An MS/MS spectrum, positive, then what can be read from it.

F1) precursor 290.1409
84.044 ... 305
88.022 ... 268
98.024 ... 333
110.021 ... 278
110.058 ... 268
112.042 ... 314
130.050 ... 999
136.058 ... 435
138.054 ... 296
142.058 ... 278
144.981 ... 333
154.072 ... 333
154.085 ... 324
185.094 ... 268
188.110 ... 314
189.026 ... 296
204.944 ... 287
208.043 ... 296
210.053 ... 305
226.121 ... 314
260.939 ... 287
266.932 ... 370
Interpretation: Precursor loses CH2O2 + H2O to 226.121. Retention 87 s.
